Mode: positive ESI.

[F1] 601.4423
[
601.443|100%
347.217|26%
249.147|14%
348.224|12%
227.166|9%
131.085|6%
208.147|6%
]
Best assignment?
Ion formula probably C35H62NaO6+. Another ion of the same compound would help confirm this. Retention 618 s.

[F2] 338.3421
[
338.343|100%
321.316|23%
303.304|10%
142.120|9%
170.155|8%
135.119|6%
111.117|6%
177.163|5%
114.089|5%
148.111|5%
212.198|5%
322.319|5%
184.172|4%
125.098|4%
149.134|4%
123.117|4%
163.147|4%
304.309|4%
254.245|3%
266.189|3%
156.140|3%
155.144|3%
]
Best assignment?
Tentatively the lipid FA 22:1 amide (C22H43NO, [M+H]+). Retention 620 s.

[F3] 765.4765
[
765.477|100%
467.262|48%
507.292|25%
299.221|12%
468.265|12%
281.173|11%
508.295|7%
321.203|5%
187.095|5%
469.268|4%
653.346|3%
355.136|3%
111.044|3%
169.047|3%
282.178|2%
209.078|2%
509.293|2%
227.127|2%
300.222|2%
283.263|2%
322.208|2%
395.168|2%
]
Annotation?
Ion C40H70NaO12+, likely [M+Na]+ of C40H70O12; structure open. Estimated probability 0.89. Retention 623 s.
Annotated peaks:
- 355.136 = C15H24NaO8+
- 321.203 = C17H30NaO4+
- 299.221 = C17H31O4+
- 227.127 = C12H19O4+
- 209.078 = C9H14NaO4+
- 187.095 = C9H15O4+
- 169.047 = C6H10NaO4+
- 111.044 = C6H7O2+

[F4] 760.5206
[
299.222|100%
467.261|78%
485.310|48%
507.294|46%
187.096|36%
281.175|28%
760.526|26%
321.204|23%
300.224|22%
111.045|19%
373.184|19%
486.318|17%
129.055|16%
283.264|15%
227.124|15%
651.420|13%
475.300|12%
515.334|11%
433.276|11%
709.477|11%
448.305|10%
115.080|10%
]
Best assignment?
Ion C40H74NO12+, likely [M+NH4]+ of C40H70O12; structure open. Another ion of the same compound would help confirm this. Estimated probability 0.73. Retention 624 s.
Annotated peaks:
- 760.526 = precursor
- 709.477 = C39H67NO10+•
- 486.318 = C26H46O8+•
- 485.310 = C26H45O8+
- 373.184 = C18H29O8+
- 321.204 = C19H29O4+
- 299.222 = C17H31O4+
- 283.264 = C18H35O2+
- 281.175 = C16H25O4+
- 187.096 = C9H15O4+
- 129.055 = C6H9O3+
- 111.045 = C6H7O2+

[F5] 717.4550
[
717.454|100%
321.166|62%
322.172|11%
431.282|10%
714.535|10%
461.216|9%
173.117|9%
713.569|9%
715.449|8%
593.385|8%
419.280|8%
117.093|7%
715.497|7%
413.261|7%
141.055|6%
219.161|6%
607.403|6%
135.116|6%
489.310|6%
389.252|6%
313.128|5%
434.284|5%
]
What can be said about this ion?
Fragments with one fitting formula: 141.055 C7H9O3+, 135.116 C10H15+. Retention 632 s.

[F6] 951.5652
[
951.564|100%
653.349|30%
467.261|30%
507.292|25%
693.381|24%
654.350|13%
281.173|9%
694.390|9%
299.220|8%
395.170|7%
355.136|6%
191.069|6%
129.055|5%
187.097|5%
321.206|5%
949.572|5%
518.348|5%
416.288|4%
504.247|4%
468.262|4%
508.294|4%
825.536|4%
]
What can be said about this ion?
Ion formula probably C49H84NaO16+. Estimated probability 0.53. Retention 633 s.
Annotated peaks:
- 951.564 = precursor
- 654.350 = C30H54O15+•
- 416.288 = C24H41NaO4+•
- 395.170 = C20H27O8+
- 355.136 = C15H24NaO8+
- 321.206 = C19H29O4+
- 191.069 = C11H11O3+
- 187.097 = C9H15O4+
- 129.055 = C6H9O3+

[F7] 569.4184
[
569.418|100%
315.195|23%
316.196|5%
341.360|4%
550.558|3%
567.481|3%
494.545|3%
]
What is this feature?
Ion formula probably C34H58NaO5+. Another ion of the same compound would help confirm this. Estimated probability 0.90. Retention 644 s.

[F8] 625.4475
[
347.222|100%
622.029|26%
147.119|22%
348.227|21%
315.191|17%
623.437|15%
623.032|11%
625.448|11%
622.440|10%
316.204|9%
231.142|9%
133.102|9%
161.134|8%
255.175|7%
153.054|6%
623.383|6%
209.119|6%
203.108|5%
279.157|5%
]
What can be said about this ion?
Ion formula probably C39H61O6+. Another ion of the same compound would help confirm this. Retention 645 s.

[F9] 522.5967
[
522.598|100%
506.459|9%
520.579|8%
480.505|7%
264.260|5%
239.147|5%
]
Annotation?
Ion formula probably C36H76N+. Retention 645 s.

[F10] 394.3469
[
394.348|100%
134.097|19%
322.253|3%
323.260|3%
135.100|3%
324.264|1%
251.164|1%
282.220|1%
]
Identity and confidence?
[M+H]+ of C28H43N, probably DODPA, CC(C)(C)CC(C)(C)c1ccc(Nc2ccc(C(C)(C)CC(C)(C)C)cc2)cc1. Class: Benzene and substituted derivatives. Estimated probability 0.71. Retention 658 s.
Chance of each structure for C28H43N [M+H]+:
- DODPA, CC(C)(C)CC(C)(C)c1ccc(Nc2ccc(C(C)(C)CC(C)(C)C)cc2)cc1, p=0.71
- CCCCCC(C)(C)c1ccc(Nc2ccc(C(C)(C)CCCCC)cc2)cc1, p=0.12
- CCC(C)(C)C(C)(C)c1ccc(Nc2ccc(C(C)(C)C(C)(C)CC)cc2)cc1, p=0.04
- something else, p=0.13
Annotated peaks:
- 394.348 = precursor
- 323.260 = C23H33N+•
- 322.253 = C23H32N+ loss of C5H12
- 134.097 = C9H12N+

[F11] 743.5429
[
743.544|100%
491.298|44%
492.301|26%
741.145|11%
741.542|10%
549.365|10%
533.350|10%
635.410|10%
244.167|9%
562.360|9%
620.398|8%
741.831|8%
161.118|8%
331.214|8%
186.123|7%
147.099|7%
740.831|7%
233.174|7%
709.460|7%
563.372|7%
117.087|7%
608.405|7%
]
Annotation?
Ion formula probably C43H76NaO8+. Another ion of the same compound would help confirm this. Retention 671 s.

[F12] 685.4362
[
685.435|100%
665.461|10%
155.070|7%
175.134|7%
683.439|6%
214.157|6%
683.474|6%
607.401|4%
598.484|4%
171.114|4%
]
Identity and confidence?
Ion formula C42H63NaO4P+; adduct and structure open. Another ion of the same compound would help confirm this. Retention 673 s.

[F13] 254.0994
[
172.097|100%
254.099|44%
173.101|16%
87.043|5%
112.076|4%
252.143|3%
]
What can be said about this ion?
Tentatively 2-[acetyl(2-acetyloxyethyl)amino]ethyl acetate, CC(=O)OCCN(CCOC(C)=O)C(C)=O (C10H17NO5, [M+Na]+). Class: Carboxylic acids and derivatives. Estimated probability 0.60. Retention 678 s.
Chance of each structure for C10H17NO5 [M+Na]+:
- 2-[acetyl(2-acetyloxyethyl)amino]ethyl acetate, CC(=O)OCCN(CCOC(C)=O)C(C)=O, p=0.60
- something else, p=0.40
Annotated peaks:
- 254.099 = precursor
- 172.097 = C8H14NO3+ loss of C2H3NaO2
- 112.076 = C6H10NO+
- 87.043 = C4H7O2+

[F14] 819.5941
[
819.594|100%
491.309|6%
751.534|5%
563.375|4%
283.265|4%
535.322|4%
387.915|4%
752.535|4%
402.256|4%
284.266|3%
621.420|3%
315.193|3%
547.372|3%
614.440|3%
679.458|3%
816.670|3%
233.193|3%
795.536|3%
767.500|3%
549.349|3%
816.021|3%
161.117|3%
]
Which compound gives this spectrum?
Ion formula C46H84NaO10+; adduct and structure open. Another ion of the same compound would help confirm this. Retention 728 s.

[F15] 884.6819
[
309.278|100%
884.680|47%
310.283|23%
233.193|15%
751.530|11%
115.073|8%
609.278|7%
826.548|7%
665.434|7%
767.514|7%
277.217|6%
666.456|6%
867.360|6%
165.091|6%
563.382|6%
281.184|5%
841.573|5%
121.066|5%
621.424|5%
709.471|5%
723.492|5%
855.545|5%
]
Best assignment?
Ion formula probably C50H94NO11+. Estimated probability 0.58. Retention 730 s.
Annotated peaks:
- 884.680 = precursor
- 621.424 = C32H61O11+
- 563.382 = C29H55O10+
- 309.278 = C20H37O2+
- 277.217 = C18H29O2+
- 165.091 = C10H13O2+
- 121.066 = C8H9O+

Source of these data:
Source: Cyanobacteria
Mass spectrometer: maXis
Project: Cyanobacteria Plate 32 33 34
MassIVE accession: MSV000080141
